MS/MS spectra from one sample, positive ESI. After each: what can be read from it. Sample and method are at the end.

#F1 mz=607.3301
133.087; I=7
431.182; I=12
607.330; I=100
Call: Best ion formula, uncertain: C27H52NaO13+. This scan alone may not settle the call. Retention 4.5 min.

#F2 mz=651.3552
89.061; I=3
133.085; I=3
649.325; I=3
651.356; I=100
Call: Composition C29H56NaO14+; not identified further. This ion alone may not settle the call. Retention 4.6 min.

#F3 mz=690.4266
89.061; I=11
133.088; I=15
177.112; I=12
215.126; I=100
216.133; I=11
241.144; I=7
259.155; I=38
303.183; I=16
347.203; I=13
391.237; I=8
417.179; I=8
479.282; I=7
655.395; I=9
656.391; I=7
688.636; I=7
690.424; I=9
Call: Best ion formula, uncertain: C31H64NO15+. This ion alone may not settle the call. Retention 4.6 min.

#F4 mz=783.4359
177.111; I=1 = C8H17O4+
215.125; I=2 = C9H20NaO4+
216.135; I=2
781.422; I=1
783.435; I=100 = C35H68NaO17+ precursor
Call: C35H68NaO17+; most likely C35H68O17 as [M+Na]+. No structure assigned. This ion alone may not settle the call. Confidence 0.82. Retention 4.7 min.

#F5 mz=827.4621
133.087; I=2
215.128; I=3 = C11H19O4+
285.130; I=1 = C12H22NaO6+
303.180; I=1 = C15H27O6+
825.444; I=1
827.461; I=100 = C37H72NaO18+ precursor
Call: C37H72NaO18+; most likely C37H72O18 as [M+Na]+. No structure assigned. This ion alone may not settle the call. Confidence 0.82. Retention 4.7 min.

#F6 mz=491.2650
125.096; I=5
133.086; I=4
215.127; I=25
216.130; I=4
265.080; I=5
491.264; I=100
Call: Low-mass fragments fit 133.086 C6H13O3+, 125.096 C8H13O+. No formula scored well. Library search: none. Retention 4.8 min.

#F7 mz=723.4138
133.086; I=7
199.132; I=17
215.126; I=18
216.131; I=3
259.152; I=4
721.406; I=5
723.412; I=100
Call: Best ion formula, uncertain: C35H63O15+. This scan alone may not settle the call. Retention 4.9 min.

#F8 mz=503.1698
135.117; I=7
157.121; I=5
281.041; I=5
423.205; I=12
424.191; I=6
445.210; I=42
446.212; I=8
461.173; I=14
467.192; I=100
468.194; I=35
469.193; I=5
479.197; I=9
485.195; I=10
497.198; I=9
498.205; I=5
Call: Losses from the precursor: HCl to 467.192. Low-mass fragments fit 135.117 C10H15+. No formula scored well. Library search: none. Retention 5.2 min.

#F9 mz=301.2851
95.087; I=5
159.011; I=5
183.171; I=10
240.232; I=100 = C15H30NO+ (loss of C2H7NO)
241.236; I=17
Call: [M+H]+ of C17H36N2O2; a weak lead is lauramidopropyl dimethylamine oxide, CCCCCCCCCCCC(=O)NCCC[N+](C)(C)[O-] or something close to it. This scan alone may not settle the call. Confidence 0.55. Retention 5.3 min.
Structure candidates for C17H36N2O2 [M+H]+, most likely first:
lauramidopropyl dimethylamine oxide, CCCCCCCCCCCC(=O)NCCC[N+](C)(C)[O-] (55%)
none of these (45%)

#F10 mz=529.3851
81.072; I=2
83.049; I=2
83.086; I=5 = C6H11+
123.116; I=36 = C9H15+
124.120; I=6
139.114; I=2
140.143; I=80 = C9H18N+
141.146; I=9
199.157; I=4
212.164; I=4 = C12H22NO2+
342.265; I=49 = C19H36NO4+ (loss of C9H17NO3)
343.270; I=6
464.377; I=2
482.384; I=61
483.385; I=17
484.366; I=6
529.383; I=100 = C28H53N2O7+ precursor
Call: Best ion formula, uncertain: C28H53N2O7+. Confidence 0.58. Retention 5.4 min.

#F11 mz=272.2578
70.067; I=3
86.059; I=4
100.075; I=17 = C5H10NO+ (loss of C11H24O)
105.033; I=3
106.086; I=4
118.086; I=5 = C5H12NO2+ (loss of C11H22)
183.093; I=2
212.235; I=2
217.093; I=3
226.102; I=7
231.092; I=3
240.096; I=4
254.248; I=100 = C16H32NO+ (loss of H2O)
255.251; I=15
256.263; I=6
272.259; I=22 = C16H34NO2+ precursor
Call: C16H34NO2+; most likely C16H33NO2 as [M+H]+. No structure assigned. Confidence 0.79. Retention 5.4 min.
Structure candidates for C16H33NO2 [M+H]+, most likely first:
CCCCCCCCCCCCN1CCOC(O)C1 (in silico) (11%)
none of these (89%)

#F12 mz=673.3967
137.132; I=45 = C10H17+
148.038; I=8 = C6H4N4O+•
149.023; I=8 = C8H5O3+
154.158; I=18 = C10H20N+
155.162; I=7
166.048; I=5 = C6H6N4O2+•
208.169; I=42 = C13H22NO+
284.166; I=11
300.204; I=8
301.192; I=7
302.172; I=21
355.203; I=7 = C24H25N3+•
372.229; I=20 = C21H30N3O3+
373.215; I=22 = C26H29O2+
374.216; I=9
448.224; I=27
449.220; I=22 = C27H31NO5+•
450.203; I=5 = C25H28N3O5+
466.233; I=33 = C26H32N3O5+
467.239; I=6 = C26H33N3O5+•
508.351; I=7 = C31H46N3O3+ (loss of C8H7NO3)
602.355; I=19
673.394; I=100 = C39H53N4O6+ precursor
Call: Best ion formula, uncertain: C39H53N4O6+. Confidence 0.59. Retention 5.6 min.

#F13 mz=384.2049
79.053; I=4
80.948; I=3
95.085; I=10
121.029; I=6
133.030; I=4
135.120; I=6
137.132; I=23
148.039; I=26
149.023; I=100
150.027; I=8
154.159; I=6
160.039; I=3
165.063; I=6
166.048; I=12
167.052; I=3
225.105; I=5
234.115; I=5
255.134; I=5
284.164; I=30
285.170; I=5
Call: Low-mass fragments fit 154.159 C10H20N+, 137.132 C10H17+, 95.085 C7H11+. Candidate ion formulas, none certain: C16H34NO7S+, score 0.18. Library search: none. Retention 5.7 min.

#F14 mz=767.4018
137.132; I=27 = C10H17+
138.135; I=4
148.038; I=6 = C8H6NO2+
149.023; I=8 = C8H5O3+
154.158; I=17 = C10H20N+
166.050; I=6 = C8H8NO3+
284.164; I=18 = C18H22NO2+
300.207; I=3 = C18H26N3O+
301.191; I=10 = C18H25N2O2+
302.174; I=20 = C18H24NO3+
303.179; I=5
437.320; I=7
448.221; I=45 = C26H30N3O4+
449.214; I=26 = C22H31N3O7+•
450.221; I=4
451.217; I=5
466.233; I=23 = C26H32N3O5+
467.233; I=7 = C30H31N2O3+
478.233; I=7 = C27H32N3O5+
583.358; I=3 = C42H47O2+ (loss of C2H8N4O6)
584.349; I=12
585.348; I=4 = C40H45N2O2+ (loss of C4H10N2O6)
601.373; I=6
602.361; I=64
603.362; I=24
604.364; I=8
765.458; I=3
767.401; I=100 = C44H55N4O8+ precursor
Call: C44H55N4O8+; most likely C44H54N4O8 as [M+H]+. No structure assigned. Confidence 0.81. Retention 5.7 min.

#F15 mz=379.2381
81.070; I=4
95.085; I=7 = C7H11+
105.034; I=100 = C7H5O+
106.037; I=9
122.060; I=22 = C7H8NO+
134.060; I=6 = C8H8NO+
137.132; I=26 = C10H17+
138.135; I=2
154.159; I=18 = C10H20N+
257.202; I=3
258.185; I=13 = C17H24NO+ (loss of C7H7NO)
259.188; I=3
379.239; I=8 = C24H31N2O2+ precursor
Call: Tentatively N-[(5-benzamido-1,3,3-trimethylcyclohexyl)methyl]benzamide, CC1(C)CC(NC(=O)c2ccccc2)CC(C)(CNC(=O)c2ccccc2)C1 (C24H30N2O2, [M+H]+). Class: Benzene and substituted derivatives. Confidence 0.65. Retention 5.7 min.
Structure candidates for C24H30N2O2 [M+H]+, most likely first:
N-[(5-benzamido-1,3,3-trimethylcyclohexyl)methyl]benzamide, CC1(C)CC(NC(=O)c2ccccc2)CC(C)(CNC(=O)c2ccccc2)C1 (65%)
N-[4-(2-benzamidopropan-2-yl)-1-methylcyclohexyl]benzamide, CC1(NC(=O)c2ccccc2)CCC(C(C)(C)NC(=O)c2ccccc2)CC1 (4%)
none of these (31%)

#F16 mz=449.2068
95.084; I=7
130.029; I=8
133.026; I=3
137.133; I=40
138.137; I=4
148.040; I=12 = C8H6NO2+
149.020; I=10
160.039; I=100 = C9H6NO2+
161.041; I=14
164.918; I=3
166.049; I=35 = C8H8NO3+
174.055; I=6 = C10H8NO2+
284.165; I=11 = C18H22NO2+ (loss of C8H7NO3)
449.206; I=5 = C26H29N2O5+ precursor
Call: Best ion formula, uncertain: C26H29N2O5+. This scan alone may not settle the call. Confidence 0.80. Retention 5.8 min.

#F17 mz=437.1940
95.085; I=6 = C7H11+
105.033; I=20 = C7H5O+
137.131; I=9
163.048; I=6
258.184; I=5
303.118; I=6
405.221; I=5
437.194; I=100 = C24H30NaO6+ precursor
Call: Best ion formula, uncertain: C24H30NaO6+. Confidence 0.78. Retention 5.8 min.
Structure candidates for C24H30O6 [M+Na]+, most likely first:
Dimethyldibenzylidene sorbitol, Cc1ccc(C2OC3COC(c4ccc(C)c(C)c4)OC3C(C(O)CO)O2)cc1C (12%)
COCC1OC(CC(=O)c2ccccc2)(c2ccccc2)C(OC)C(OC)C1OC (6%)
CCc1ccc(C2OC3COC(c4ccc(CC)cc4)OC3C(C(O)CO)O2)cc1 (3%)
none of these (79%)

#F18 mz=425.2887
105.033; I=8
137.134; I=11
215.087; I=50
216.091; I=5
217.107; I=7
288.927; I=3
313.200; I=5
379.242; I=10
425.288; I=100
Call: Best ion formula, uncertain: C22H42NaO6+. This scan alone may not settle the call. Retention 5.9 min.

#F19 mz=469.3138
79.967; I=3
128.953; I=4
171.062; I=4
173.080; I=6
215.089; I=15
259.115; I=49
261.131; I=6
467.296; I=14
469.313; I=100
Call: Candidate ion formulas, none certain: C24H46NaO7+, score 0.41. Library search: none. Retention 6.0 min.

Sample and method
Source given for the study: Marine Sediment
MS platform: impact
Study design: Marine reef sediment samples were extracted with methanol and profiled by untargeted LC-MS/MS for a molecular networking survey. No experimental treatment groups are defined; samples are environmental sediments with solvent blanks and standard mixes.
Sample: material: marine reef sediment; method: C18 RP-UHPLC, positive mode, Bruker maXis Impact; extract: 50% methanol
Data set: SEED Sediment Samples Dec 2018
